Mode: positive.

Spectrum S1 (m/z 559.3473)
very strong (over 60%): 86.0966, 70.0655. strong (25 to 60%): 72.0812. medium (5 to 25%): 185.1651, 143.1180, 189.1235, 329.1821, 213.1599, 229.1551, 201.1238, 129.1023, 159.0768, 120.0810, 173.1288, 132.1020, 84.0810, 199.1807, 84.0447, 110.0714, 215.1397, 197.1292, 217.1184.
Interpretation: Ion C25H47N6O8+, likely [M+H]+ of C25H46N6O8; structure open. Likely class: Carboxylic acids and derivatives. A better scan would help confirm this. Observed at 2.9 min.
Possible structures for C25H46N6O8 [M+H]+ (probability): CC(C)CC(NC(=O)C(CCC(=O)O)NC(=O)C(C)N)C(=O)NC(C(=O)NC(CCCCN)C(=O)O)C(C)C (in silico): 0.12; something else: 0.88
Peak assignments: 70.0655 C4H8N+; 72.0812 C4H10N+; 84.0447 C4H6NO+; 84.0810 C5H10N+; 86.0966 C5H12N+; 110.0714 C5H8N3+; 120.0810 C8H10N+; 132.1020 C6H14NO2+; 143.1180 C7H15N2O+; 159.0768 C6H11N2O3+; 173.1288 C8H17N2O2+; 185.1651 C10H21N2O+; 189.1235 C8H17N2O3+; 197.1292 C10H17N2O2+; 199.1807 C11H23N2O+; 201.1238 C9H17N2O3+; 213.1599 C11H21N2O2+; 215.1397 C10H19N2O3+; 217.1184 C9H17N2O4+; 229.1551 C11H21N2O3+; 329.1821 C14H25N4O5+

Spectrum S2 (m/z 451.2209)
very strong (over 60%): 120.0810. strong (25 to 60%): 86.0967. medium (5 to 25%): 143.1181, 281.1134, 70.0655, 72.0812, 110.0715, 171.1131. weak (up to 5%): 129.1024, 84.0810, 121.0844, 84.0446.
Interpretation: Ion C21H31N4O7+, likely [M+H]+ of C21H30N4O7; structure open. A better scan would help confirm this. Observed at 2.9 min.
Peak assignments: 70.0655 C4H8N+; 72.0812 C4H10N+; 84.0810 C5H10N+; 86.0967 C5H12N+; 110.0715 C5H8N3+; 120.0810 C8H10N+; 143.1181 C7H15N2O+; 171.1131 C8H15N2O2+; 281.1134 C13H17N2O5+

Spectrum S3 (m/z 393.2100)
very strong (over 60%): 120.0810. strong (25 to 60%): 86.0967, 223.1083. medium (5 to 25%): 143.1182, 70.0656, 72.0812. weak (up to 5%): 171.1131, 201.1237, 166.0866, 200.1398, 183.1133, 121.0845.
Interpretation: Small ions: 143.1182 C7H15N2O+, 120.0810 C8H10N+, 86.0967 C5H12N+, 72.0812 C4H10N+, 70.0656 C4H8N+. Often a marker: 120.0810 (phenylalanine immonium), 86.0967 (leucine or isoleucine immonium), 70.0656 (proline immonium); isomers are possible. Ranked ion formulas (unconfirmed): C14H29N6O7+ (100% of fragment height). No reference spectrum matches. Observed at 2.9 min.

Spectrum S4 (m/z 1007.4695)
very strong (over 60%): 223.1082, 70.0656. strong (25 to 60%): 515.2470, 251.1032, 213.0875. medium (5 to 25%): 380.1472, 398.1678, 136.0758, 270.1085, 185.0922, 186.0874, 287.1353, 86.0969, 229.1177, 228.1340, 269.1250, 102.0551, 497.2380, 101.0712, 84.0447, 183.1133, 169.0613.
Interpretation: Tentative composition C44H67N10O17+. Likely class: Polypeptides. Observed at 2.9 min.
Peak assignments: 70.0656 C4H8N+; 84.0447 C4H6NO+; 86.0969 C5H12N+; 101.0712 C4H9N2O+; 102.0551 C4H8NO2+; 136.0758 C8H10NO+; 169.0613 C7H9N2O3+; 183.1133 C9H15N2O2+; 185.0922 C8H13N2O3+; 186.0874 C7H12N3O3+; 213.0875 C9H13N2O4+; 223.1082 C11H15N2O3+; 228.1340 C10H18N3O3+; 229.1177 C10H17N2O4+; 251.1032 C12H15N2O4+; 270.1085 C11H16N3O5+

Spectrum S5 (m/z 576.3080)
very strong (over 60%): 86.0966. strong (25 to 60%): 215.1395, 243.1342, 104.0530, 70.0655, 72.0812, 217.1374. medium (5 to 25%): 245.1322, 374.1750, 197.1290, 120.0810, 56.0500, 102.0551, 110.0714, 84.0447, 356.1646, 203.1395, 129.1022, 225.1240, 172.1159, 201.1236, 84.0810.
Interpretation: Tentative composition C25H46N5O8S+. Observed at 2.9 min.
Peak assignments: 56.0500 C3H6N+; 70.0655 C4H8N+; 72.0812 C4H10N+; 84.0447 C4H6NO+; 84.0810 C5H10N+; 86.0966 C5H12N+; 102.0551 C4H8NO2+; 104.0530 C4H10NS+; 110.0714 C5H8N3+; 120.0810 C8H10N+; 172.1159 C9H18NS+; 197.1290 C10H17N2O2+; 201.1236 C9H17N2O3+; 203.1395 C9H19N2O3+; 215.1395 C10H19N2O3+; 217.1374 C10H21N2OS+; 225.1240 C11H17N2O3+; 243.1342 C11H19N2O4+; 356.1646 C16H26N3O4S+; 374.1750 C16H28N3O5S+

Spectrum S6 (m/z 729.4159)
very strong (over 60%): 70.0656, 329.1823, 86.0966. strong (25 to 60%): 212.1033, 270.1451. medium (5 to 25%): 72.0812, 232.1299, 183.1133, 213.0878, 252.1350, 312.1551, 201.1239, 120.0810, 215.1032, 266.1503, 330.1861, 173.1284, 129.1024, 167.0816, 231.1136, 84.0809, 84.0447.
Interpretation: Tentative composition C32H57N8O11+. Observed at 2.9 min.
Peak assignments: 70.0656 C4H8N+; 72.0812 C4H10N+; 84.0447 C4H6NO+; 84.0809 C5H10N+; 86.0966 C5H12N+; 120.0810 C8H10N+; 167.0816 C8H11N2O2+; 173.1284 C8H17N2O2+; 183.1133 C9H15N2O2+; 201.1239 C9H17N2O3+; 212.1033 C9H14N3O3+; 215.1032 C9H15N2O4+; 231.1136 C13H15N2O2+; 252.1350 C12H18N3O3+; 266.1503 C13H20N3O3+; 270.1451 C12H20N3O4+; 312.1551 C14H22N3O5+

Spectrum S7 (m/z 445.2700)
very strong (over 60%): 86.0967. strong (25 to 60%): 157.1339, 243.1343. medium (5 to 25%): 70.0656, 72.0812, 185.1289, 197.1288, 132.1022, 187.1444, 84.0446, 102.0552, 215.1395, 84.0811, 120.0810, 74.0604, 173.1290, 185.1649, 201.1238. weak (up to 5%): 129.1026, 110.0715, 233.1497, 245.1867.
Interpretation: Ranked ion formulas (unconfirmed): C25H37N2O5+ (97% of fragment height). If C25H37N2O5+: main product ions: 243.1343 C11H19N2O4+, 233.1497 C10H21N2O4+, 215.1395 C10H19N2O3+, 201.1238 C9H17N2O3+, 197.1288 C10H17N2O2+, 187.1444 C9H19N2O2+, 185.1649 C10H21N2O+, 185.1289 C9H17N2O2+, 173.1290 C8H17N2O2+, 157.1339 C8H17N2O+, 132.1022 C6H14NO2+, 120.0810 C8H10N+, 102.0552 C4H8NO2+, 86.0967 C5H12N+, 84.0811 C5H10N+, 84.0446 C4H6NO+, 74.0604 C3H8NO+, 72.0812 C4H10N+, 70.0656 C4H8N+. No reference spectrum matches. Observed at 2.9 min.

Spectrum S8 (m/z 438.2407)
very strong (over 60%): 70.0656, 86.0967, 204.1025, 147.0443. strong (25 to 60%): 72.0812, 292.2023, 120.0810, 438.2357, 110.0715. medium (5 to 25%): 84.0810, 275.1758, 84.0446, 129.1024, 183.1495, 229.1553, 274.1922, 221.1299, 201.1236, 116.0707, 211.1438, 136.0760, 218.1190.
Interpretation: Tentatively Dicoumaroyl Spermidine, O=C(C=Cc1ccc(O)cc1)NCCCCNCCCNC(=O)C=Cc1ccc(O)cc1 (C25H31N3O4, [M+H]+). Observed at 2.9 min.
Possible structures for C25H31N3O4 [M+H]+ (probability): Dicoumaroyl Spermidine, O=C(C=Cc1ccc(O)cc1)NCCCCNCCCNC(=O)C=Cc1ccc(O)cc1: 0.66; O=C1CC(c2ccc(O)cc2)NCCCN(C(=O)C=Cc2ccc(O)cc2)CCCCN1: 0.05; NCCCNCCCCN(C(=O)C=Cc1ccc(O)cc1)C(=O)C=Cc1ccc(O)cc1: 0.03; something else: 0.26
Peak assignments: 70.0656 C4H8N+; 72.0812 C4H10N+; 84.0446 C4H6NO+; 84.0810 C5H10N+; 86.0967 C5H12N+; 110.0715 C5H8N3+; 116.0707 C5H10NO2+; 120.0810 C8H10N+; 136.0760 C8H10NO+; 147.0443 C9H7O2+; 183.1495 C10H19N2O+; 201.1236 C9H17N2O3+; 204.1025 C12H14NO2+; 211.1438 C11H19N2O2+; 229.1553 C11H21N2O3+; 274.1922 C16H24N3O+; 275.1758 C16H23N2O2+; 292.2023 C16H26N3O2+; 438.2357 precursor

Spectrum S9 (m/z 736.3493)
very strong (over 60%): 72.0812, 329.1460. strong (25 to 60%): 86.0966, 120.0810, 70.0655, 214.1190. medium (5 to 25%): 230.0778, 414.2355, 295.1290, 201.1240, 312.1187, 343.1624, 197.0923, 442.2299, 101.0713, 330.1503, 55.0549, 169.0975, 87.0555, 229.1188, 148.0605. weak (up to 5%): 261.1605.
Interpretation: Ion C33H50N7O12+, likely [M+H]+ of C33H49N7O12; structure open. Observed at 2.9 min.
Possible structures for C33H49N7O12 [M+H]+ (probability): CCC(C)C(NC(=O)C(CC(=O)O)NC(=O)C(CC(N)=O)NC(=O)C(N)C(C)C)C(=O)NC(Cc1ccccc1)C(=O)NC(CCC(=O)O)C(=O)O (in silico): 0.10; something else: 0.90
Peak assignments: 55.0549 C4H7+; 70.0655 C4H8N+; 72.0812 C4H10N+; 86.0966 C5H12N+; 87.0555 C3H7N2O+; 101.0713 C4H9N2O+; 120.0810 C8H10N+; 148.0605 C5H10NO4+; 169.0975 C8H13N2O2+; 197.0923 C9H13N2O3+; 201.1240 C9H17N2O3+; 214.1190 C9H16N3O3+; 229.1188 C10H17N2O4+; 230.0778 C8H12N3O5+; 261.1605 C15H21N2O2+; 295.1290 C14H19N2O5+; 312.1187 C13H18N3O6+; 343.1624 C14H23N4O6+

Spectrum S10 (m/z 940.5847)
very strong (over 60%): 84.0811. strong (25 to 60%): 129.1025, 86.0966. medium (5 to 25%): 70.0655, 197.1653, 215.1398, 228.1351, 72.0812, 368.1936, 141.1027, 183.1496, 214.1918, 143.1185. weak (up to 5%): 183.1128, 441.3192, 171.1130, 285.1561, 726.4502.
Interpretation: Ion C43H78N11O12+, likely [M+H]+ of C43H77N11O12; structure open. Observed at 3.0 min.
Peak assignments: 70.0655 C4H8N+; 72.0812 C4H10N+; 84.0811 C5H10N+; 86.0966 C5H12N+; 141.1027 C7H13N2O+; 143.1185 C7H15N2O+; 171.1130 C8H15N2O2+; 183.1128 C9H15N2O2+; 183.1496 C10H19N2O+; 197.1653 C11H21N2O+; 214.1918 C11H24N3O+; 215.1398 C10H19N2O3+; 228.1351 C10H18N3O3+; 285.1561 C12H21N4O4+

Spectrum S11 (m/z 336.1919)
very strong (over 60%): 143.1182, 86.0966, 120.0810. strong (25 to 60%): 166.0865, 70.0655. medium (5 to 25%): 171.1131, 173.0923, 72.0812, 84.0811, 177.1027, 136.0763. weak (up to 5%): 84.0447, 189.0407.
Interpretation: Tentatively Gly-Leu-Phe, CC(C)CC(NC(=O)CN)C(=O)NC(Cc1ccccc1)C(=O)O or a related isomer (C17H25N3O4, [M+H]+). Observed at 3.0 min.
Possible structures for C17H25N3O4 [M+H]+ (probability): Gly-Leu-Phe, CC(C)CC(NC(=O)CN)C(=O)NC(Cc1ccccc1)C(=O)O: 0.29; Gly-Phe-Leu, CC(C)CC(NC(=O)C(Cc1ccccc1)NC(=O)CN)C(=O)O: 0.05; Gly-Phe-Ile, CCC(C)C(NC(=O)C(Cc1ccccc1)NC(=O)CN)C(=O)O: 0.05; Gly-Ile-Phe, CCC(C)C(NC(=O)CN)C(=O)NC(Cc1ccccc1)C(=O)O: 0.05; something else: 0.56
Peak assignments: 70.0655 C4H8N+; 72.0812 C4H10N+; 84.0447 C4H6NO+; 84.0811 C5H10N+; 86.0966 C5H12N+; 120.0810 C8H10N+; 136.0763 C8H10NO+; 143.1182 C7H15N2O+; 166.0865 C9H12NO2+; 171.1131 C8H15N2O2+; 173.0923 C7H13N2O3+; 177.1027 C10H13N2O+

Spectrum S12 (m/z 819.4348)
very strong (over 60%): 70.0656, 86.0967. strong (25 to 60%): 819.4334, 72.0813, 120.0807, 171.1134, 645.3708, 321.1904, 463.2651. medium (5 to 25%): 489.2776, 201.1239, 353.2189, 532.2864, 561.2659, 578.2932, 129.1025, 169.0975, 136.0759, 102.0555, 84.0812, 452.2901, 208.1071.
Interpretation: Ion C35H60N10NaO11+, likely [M+Na]+ of C35H60N10O11; structure open. This ion alone may not settle the call. Observed at 3.0 min.
Peak assignments: 70.0656 C4H8N+; 72.0813 C4H10N+; 84.0812 C5H10N+; 86.0967 C5H12N+; 102.0555 C4H8NO2+; 120.0807 C8H10N+; 136.0759 C8H10NO+; 169.0975 C8H13N2O2+; 171.1134 C8H15N2O2+; 201.1239 C9H17N2O3+; 819.4334 precursor

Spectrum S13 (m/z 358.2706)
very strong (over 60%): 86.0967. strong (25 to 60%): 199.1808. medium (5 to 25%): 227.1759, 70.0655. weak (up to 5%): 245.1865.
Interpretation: Ion C18H36N3O4+, likely [M+H]+ of C18H35N3O4; structure open. Observed at 3.0 min.
Possible structures for C18H35N3O4 [M+H]+ (probability): Leu-leu-leu, CC(C)CC(N)C(=O)NC(CC(C)C)C(=O)NC(CC(C)C)C(=O)O: 0.15; Ile-Ile-Ile, CCC(C)C(N)C(=O)NC(C(=O)NC(C(=O)O)C(C)CC)C(C)CC: 0.04; something else: 0.81
Peak assignments: 70.0655 C4H8N+; 86.0967 C5H12N+; 199.1808 C11H23N2O+; 227.1759 C12H23N2O2+

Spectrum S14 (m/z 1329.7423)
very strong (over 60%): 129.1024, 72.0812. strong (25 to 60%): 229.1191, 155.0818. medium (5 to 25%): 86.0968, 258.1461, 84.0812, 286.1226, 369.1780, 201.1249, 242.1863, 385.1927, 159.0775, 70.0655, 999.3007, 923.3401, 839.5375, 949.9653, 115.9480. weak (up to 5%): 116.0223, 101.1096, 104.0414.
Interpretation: Small ions: 155.0818 C7H11N2O2+, 86.0968 C5H12N+, 84.0812 C5H10N+, 72.0812 C4H10N+, 70.0655 C4H8N+. Often a marker: 86.0968 (leucine or isoleucine immonium), 84.0812 (lysine or pipecolate immonium); isomers are possible. No formula scored well. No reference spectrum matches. Observed at 3.0 min.

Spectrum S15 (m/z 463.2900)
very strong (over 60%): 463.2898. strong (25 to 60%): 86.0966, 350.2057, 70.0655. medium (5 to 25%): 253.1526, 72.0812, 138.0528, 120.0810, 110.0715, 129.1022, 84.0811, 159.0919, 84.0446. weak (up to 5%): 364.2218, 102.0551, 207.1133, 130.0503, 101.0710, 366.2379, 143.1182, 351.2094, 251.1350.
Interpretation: Ion C22H40N4NaO5+, likely [M+Na]+ of C22H40N4O5; structure open. Observed at 3.0 min.
Peak assignments: 70.0655 C4H8N+; 72.0812 C4H10N+; 84.0446 C4H6NO+; 84.0811 C5H10N+; 86.0966 C5H12N+; 101.0710 C4H9N2O+; 102.0551 C4H8NO2+; 110.0715 C5H8N3+; 120.0810 C8H10N+; 130.0503 C5H8NO3+; 138.0528 C5H9NNaO2+; 143.1182 C7H15N2O+; 159.0919 C10H11N2+; 207.1133 C11H15N2O2+; 251.1350 C8H19N4O5+; 253.1526 C11H22N2NaO3+; 350.2057 C16H29N3NaO4+; 364.2218 C17H31N3NaO4+ (loss of C5H9NO); 463.2898 precursor

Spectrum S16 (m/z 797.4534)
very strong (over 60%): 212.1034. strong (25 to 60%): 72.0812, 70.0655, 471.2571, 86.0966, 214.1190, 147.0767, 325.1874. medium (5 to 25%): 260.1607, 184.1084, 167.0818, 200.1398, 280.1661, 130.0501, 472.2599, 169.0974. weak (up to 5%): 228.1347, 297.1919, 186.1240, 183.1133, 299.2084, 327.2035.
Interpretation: Ion C35H61N10O11+, likely [M+H]+ of C35H60N10O11; structure open. Likely class: Polypeptides. Observed at 3.0 min.
Peak assignments: 70.0655 C4H8N+; 72.0812 C4H10N+; 86.0966 C5H12N+; 130.0501 C5H8NO3+; 147.0767 C5H11N2O3+; 167.0818 C8H11N2O2+; 169.0974 C8H13N2O2+; 183.1133 C9H15N2O2+; 184.1084 C8H14N3O2+; 186.1240 C8H16N3O2+; 200.1398 C9H18N3O2+; 212.1034 C9H14N3O3+; 214.1190 C9H16N3O3+; 228.1347 C10H18N3O3+; 260.1607 C11H22N3O4+; 280.1661 C14H22N3O3+; 299.2084 C14H27N4O3+

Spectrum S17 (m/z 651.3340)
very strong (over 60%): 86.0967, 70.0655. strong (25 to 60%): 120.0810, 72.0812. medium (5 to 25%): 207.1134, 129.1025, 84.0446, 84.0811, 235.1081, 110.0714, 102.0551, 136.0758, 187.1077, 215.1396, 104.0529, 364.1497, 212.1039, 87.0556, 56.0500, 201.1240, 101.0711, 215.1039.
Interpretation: Tentative composition C30H47N6O10+. This ion alone may not settle the call. Observed at 3.0 min.
Peak assignments: 56.0500 C3H6N+; 70.0655 C4H8N+; 72.0812 C4H10N+; 84.0446 C4H6NO+; 84.0811 C5H10N+; 86.0967 C5H12N+; 87.0556 C3H7N2O+; 101.0711 C4H9N2O+; 102.0551 C4H8NO2+; 110.0714 C5H8N3+; 120.0810 C8H10N+; 136.0758 C8H10NO+; 187.1077 C8H15N2O3+; 201.1240 C9H17N2O3+; 207.1134 C11H15N2O2+; 212.1039 C9H14N3O3+; 215.1396 C10H19N2O3+; 235.1081 C12H15N2O3+

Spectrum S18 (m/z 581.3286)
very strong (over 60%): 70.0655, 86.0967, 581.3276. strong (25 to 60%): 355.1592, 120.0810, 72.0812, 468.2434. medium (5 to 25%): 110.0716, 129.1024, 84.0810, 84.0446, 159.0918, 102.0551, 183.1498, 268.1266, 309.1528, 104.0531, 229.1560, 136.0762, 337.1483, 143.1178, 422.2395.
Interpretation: Tentative composition C25H46N6NaO8+. This ion alone may not settle the call. Observed at 3.0 min.
Peak assignments: 70.0655 C4H8N+; 72.0812 C4H10N+; 84.0446 C4H6NO+; 84.0810 C5H10N+; 86.0967 C5H12N+; 102.0551 C4H8NO2+; 110.0716 C5H8N3+; 120.0810 C8H10N+; 136.0762 C8H10NO+; 143.1178 C7H15N2O+; 159.0918 C10H11N2+; 183.1498 C10H19N2O+; 229.1560 C14H22NaO+; 355.1592 C13H24N4NaO6+; 468.2434 C19H35N5NaO7+; 581.3276 precursor

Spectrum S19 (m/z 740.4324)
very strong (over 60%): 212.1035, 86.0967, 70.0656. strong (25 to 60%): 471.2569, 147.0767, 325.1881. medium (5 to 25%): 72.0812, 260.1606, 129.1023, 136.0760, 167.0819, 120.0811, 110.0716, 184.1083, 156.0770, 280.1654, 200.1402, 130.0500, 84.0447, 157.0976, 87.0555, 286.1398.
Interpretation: Small ions: 167.0819 C8H11N2O2+, 157.0976 C7H13N2O2+, 156.0770 C6H10N3O2+, 147.0767 C5H11N2O3+, 136.0760 C8H10NO+, 130.0500 C5H8NO3+, 120.0811 C8H10N+, 110.0716 C5H8N3+, 87.0555 C3H7N2O+, 86.0967 C5H12N+, 84.0447 C4H6NO+, 72.0812 C4H10N+, 70.0656 C4H8N+. Often a marker: 136.0760 (tyrosine immonium), 86.0967 (leucine or isoleucine immonium), 70.0656 (proline immonium); isomers are possible. No formula scored well. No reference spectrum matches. Observed at 3.0 min.

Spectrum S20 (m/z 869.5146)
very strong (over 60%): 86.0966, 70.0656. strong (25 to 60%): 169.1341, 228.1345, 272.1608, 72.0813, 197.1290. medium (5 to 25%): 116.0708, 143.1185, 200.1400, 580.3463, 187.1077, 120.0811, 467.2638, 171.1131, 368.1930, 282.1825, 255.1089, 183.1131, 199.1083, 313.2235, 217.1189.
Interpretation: Small ions: 171.1131 C8H15N2O2+, 169.1341 C9H17N2O+, 143.1185 C7H15N2O+, 120.0811 C8H10N+, 116.0708 C5H10NO2+, 86.0966 C5H12N+, 72.0813 C4H10N+, 70.0656 C4H8N+. Often a marker: 120.0811 (phenylalanine immonium), 86.0966 (leucine or isoleucine immonium), 70.0656 (proline immonium); isomers are possible. No formula scored well. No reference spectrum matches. Observed at 3.0 min.

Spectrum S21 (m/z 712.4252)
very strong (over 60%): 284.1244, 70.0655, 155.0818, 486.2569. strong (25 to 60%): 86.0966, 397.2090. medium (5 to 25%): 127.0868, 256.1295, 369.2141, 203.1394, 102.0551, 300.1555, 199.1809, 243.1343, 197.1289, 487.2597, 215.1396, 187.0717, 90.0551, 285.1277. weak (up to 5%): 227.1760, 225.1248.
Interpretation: Ion C33H58N7O10+, likely [M+H]+ of C33H57N7O10; structure open. Observed at 3.1 min.
Peak assignments: 70.0655 C4H8N+; 86.0966 C5H12N+; 90.0551 C3H8NO2+; 102.0551 C4H8NO2+; 127.0868 C6H11N2O+; 155.0818 C7H11N2O2+; 187.0717 C7H11N2O4+; 197.1289 C10H17N2O2+; 199.1809 C11H23N2O+; 203.1394 C9H19N2O3+; 215.1396 C10H19N2O3+; 227.1760 C12H23N2O2+; 243.1343 C11H19N2O4+; 256.1295 C11H18N3O4+; 284.1244 C12H18N3O5+; 300.1555 C13H22N3O5+; 369.2141 C17H29N4O5+; 486.2569 C21H36N5O8+

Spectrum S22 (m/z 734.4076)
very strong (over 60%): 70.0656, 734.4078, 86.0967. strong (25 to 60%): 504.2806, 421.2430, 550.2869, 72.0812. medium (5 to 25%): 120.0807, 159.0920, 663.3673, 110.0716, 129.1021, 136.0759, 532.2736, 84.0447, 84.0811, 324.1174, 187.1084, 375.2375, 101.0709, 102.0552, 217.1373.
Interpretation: Ion C33H57N7NaO10+, likely [M+Na]+ of C33H57N7O10; structure open. This ion alone may not settle the call. Observed at 3.1 min.
Peak assignments: 70.0656 C4H8N+; 72.0812 C4H10N+; 84.0447 C4H6NO+; 84.0811 C5H10N+; 86.0967 C5H12N+; 101.0709 C4H9N2O+; 102.0552 C4H8NO2+; 110.0716 C5H8N3+; 120.0807 C8H10N+; 136.0759 C8H10NO+; 159.0920 C10H11N2+; 187.1084 C8H15N2O3+; 663.3673 C30H52N6NaO9+ (loss of C3H5NO); 734.4078 precursor

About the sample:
Organism: Mus musculus
MS platform: Q Exactive
Preparation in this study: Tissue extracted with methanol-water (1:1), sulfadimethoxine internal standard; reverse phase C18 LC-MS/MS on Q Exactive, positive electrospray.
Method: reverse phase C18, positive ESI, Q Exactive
Extract: methanol-water (1:1)
Title: ABX 3D Mouse Plates 1-16
